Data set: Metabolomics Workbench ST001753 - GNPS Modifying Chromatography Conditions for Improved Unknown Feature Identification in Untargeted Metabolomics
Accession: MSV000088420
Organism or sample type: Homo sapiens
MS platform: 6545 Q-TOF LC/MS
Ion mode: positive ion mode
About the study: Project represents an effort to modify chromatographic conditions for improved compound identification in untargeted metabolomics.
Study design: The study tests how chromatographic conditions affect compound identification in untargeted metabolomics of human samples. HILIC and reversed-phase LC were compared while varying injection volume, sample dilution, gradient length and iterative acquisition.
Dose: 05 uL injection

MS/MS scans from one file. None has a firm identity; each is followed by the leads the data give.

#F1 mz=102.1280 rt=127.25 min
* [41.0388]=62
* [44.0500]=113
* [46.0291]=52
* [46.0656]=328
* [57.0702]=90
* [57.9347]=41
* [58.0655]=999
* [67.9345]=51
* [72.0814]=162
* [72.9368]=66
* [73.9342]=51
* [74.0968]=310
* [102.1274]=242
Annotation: [M+H]+ of C6H15N, probably Triethylamine, CCN(CC)CC. Estimated probability 0.80.
Peaks: 41.0388 C3H5+ (loss of C3H11N); 44.0500 C2H6N+ (loss of C4H10); 46.0656 C2H8N+ (loss of C4H8); 57.0702 C4H9+ (loss of C2H7N); 58.0655 C3H8N+ (loss of C3H8); 72.0814 C4H10N+ (loss of C2H6); 74.0968 C4H12N+ (loss of C2H4); 102.1274 C6H16N+ precursor
Candidates for C6H15N [M+H]+, with the chance of each: Triethylamine, CCN(CC)CC 0.80; other 0.20

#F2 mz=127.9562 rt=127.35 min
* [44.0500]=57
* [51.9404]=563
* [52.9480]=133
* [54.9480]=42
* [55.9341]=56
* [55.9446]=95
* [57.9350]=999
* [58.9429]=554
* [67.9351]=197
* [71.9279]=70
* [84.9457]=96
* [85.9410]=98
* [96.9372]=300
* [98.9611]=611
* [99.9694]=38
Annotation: Likely inorganic or metal-containing ion. Estimated probability 0.80.

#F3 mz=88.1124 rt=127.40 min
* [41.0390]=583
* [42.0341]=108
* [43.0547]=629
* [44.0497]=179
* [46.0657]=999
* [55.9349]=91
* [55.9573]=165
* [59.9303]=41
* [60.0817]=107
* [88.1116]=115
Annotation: C5H14N+; most likely C5H13N as [M+H]+. No structure assigned. Estimated probability 0.89.
Peaks: 41.0390 C3H5+ (loss of C2H9N); 43.0547 C3H7+ (loss of C2H7N); 44.0497 C2H6N+ (loss of C3H8); 46.0657 C2H8N+ (loss of C3H6); 60.0817 C3H10N+ (loss of C2H4); 88.1116 C5H14N+ precursor
Candidates for C5H13N [M+H]+, with the chance of each: N-ethylpropan-1-amine, CCCNCC 0.16; N,N-dimethylpropan-1-amine, CCCN(C)C 0.08; N-ethylpropan-2-amine, CCNC(C)C 0.04; methanidyl-methyl-propan-2-ylazanium, [CH2-][NH+](C)C(C)C 0.03; other 0.69

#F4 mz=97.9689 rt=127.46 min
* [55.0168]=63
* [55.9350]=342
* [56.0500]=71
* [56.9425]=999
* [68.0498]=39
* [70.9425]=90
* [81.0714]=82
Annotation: Likely inorganic or metal-containing ion. Estimated probability 0.80.

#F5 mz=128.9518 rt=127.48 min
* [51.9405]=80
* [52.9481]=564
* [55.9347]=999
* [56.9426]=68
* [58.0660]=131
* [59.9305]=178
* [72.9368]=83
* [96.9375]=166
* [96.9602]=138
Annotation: Likely inorganic or metal-containing ion. Estimated probability 0.80.

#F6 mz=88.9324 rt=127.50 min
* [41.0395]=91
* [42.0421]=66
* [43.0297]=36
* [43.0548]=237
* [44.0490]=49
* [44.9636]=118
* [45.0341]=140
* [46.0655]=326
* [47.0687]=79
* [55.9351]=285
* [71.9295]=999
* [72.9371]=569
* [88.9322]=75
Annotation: Likely iron adduct ion: FeHO2+. Estimated probability 0.97.

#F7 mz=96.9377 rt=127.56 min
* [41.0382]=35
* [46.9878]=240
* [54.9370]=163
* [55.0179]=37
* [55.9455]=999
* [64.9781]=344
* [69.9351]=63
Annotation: Likely inorganic or metal-containing ion. Estimated probability 0.80.

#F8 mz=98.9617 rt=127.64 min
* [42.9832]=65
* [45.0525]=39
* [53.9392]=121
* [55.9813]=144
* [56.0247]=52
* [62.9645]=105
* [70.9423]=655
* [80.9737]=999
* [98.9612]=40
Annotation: Likely inorganic or metal-containing ion. Estimated probability 0.80.

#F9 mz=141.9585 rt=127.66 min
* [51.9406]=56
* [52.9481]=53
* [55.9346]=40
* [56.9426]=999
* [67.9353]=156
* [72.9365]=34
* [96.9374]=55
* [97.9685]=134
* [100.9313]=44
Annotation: Likely inorganic or metal-containing ion. Estimated probability 0.80.

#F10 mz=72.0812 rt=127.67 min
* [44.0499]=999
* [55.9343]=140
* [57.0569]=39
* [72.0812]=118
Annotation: Best ion formula, uncertain: C4H10N+. Estimated probability 0.59.
Peaks: 44.0499 C2H6N+ (loss of C2H4); 72.0812 C4H10N+ precursor

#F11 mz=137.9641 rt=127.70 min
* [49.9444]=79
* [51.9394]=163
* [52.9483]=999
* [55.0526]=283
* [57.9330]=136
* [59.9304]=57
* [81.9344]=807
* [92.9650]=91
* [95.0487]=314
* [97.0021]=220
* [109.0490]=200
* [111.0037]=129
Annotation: Likely inorganic or metal-containing ion. Estimated probability 0.65.

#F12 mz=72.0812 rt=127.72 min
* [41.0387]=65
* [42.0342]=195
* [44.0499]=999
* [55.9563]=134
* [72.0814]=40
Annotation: Best ion formula, uncertain: C4H10N+. Estimated probability 0.59.
Peaks: 41.0387 C3H5+ (loss of CH5N); 42.0342 C2H4N+ (loss of C2H6); 44.0499 C2H6N+ (loss of C2H4); 72.0814 C4H10N+ precursor

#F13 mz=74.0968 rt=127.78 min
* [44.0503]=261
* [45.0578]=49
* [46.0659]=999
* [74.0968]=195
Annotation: The ion is C4H12N+. May be an in-source fragment. Estimated probability 0.98.
Peaks: 44.0503 C2H6N+ (loss of C2H6); 46.0659 C2H8N+ (loss of C2H4); 74.0968 C4H12N+ precursor

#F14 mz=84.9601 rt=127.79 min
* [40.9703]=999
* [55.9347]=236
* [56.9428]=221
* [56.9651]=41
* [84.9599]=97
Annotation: Likely inorganic or metal-containing ion. Estimated probability 0.80.

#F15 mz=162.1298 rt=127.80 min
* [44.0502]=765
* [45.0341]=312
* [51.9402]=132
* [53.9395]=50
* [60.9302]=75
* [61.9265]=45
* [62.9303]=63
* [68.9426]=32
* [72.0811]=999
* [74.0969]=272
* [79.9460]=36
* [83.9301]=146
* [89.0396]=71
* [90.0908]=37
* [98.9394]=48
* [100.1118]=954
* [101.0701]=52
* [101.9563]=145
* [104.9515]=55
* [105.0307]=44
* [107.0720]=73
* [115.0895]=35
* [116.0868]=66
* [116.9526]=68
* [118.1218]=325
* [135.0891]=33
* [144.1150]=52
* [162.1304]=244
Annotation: Fragments with one fitting formula: 100.1118 C6H14N+, 72.0811 C4H10N+. No confident formula. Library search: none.

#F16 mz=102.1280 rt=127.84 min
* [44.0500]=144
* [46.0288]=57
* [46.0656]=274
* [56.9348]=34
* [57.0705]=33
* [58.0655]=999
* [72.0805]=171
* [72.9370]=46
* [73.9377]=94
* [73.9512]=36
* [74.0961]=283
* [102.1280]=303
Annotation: [M+H]+ of C6H15N, probably Triethylamine, CCN(CC)CC. Estimated probability 0.80.
Peaks: 44.0500 C2H6N+ (loss of C4H10); 46.0656 C2H8N+ (loss of C4H8); 58.0655 C3H8N+ (loss of C3H8); 72.0805 C4H10N+ (loss of C2H6); 74.0961 C4H12N+ (loss of C2H4); 102.1280 C6H16N+ precursor
Candidates for C6H15N [M+H]+, with the chance of each: Triethylamine, CCN(CC)CC 0.80; other 0.20

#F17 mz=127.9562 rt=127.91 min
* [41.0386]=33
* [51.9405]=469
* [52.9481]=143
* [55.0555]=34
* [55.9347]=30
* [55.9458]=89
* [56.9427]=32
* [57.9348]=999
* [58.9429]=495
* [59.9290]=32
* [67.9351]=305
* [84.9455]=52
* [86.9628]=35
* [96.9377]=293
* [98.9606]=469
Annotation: Likely inorganic or metal-containing ion. Estimated probability 0.80.

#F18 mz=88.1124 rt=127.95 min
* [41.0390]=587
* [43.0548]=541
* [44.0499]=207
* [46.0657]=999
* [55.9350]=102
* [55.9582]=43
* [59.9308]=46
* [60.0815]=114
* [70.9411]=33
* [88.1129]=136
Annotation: C5H14N+; most likely C5H13N as [M+H]+. No structure assigned. Likely class: Organonitrogen compounds. Estimated probability 0.89.
Peaks: 41.0390 C3H5+ (loss of C2H9N); 43.0548 C3H7+ (loss of C2H7N); 44.0499 C2H6N+ (loss of C3H8); 46.0657 C2H8N+ (loss of C3H6); 60.0815 C3H10N+ (loss of C2H4); 88.1129 C5H14N+ precursor
Candidates for C5H13N [M+H]+, with the chance of each: N-ethylpropan-1-amine, CCCNCC 0.16; N,N-dimethylpropan-1-amine, CCCN(C)C 0.08; N-ethylpropan-2-amine, CCNC(C)C 0.04; methanidyl-methyl-propan-2-ylazanium, [CH2-][NH+](C)C(C)C 0.03; other 0.69

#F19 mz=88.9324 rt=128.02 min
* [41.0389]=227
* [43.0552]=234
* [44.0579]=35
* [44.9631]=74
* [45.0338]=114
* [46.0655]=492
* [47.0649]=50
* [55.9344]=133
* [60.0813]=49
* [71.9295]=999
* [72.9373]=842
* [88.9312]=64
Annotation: Likely iron adduct ion: FeHO2+. Estimated probability 0.97.
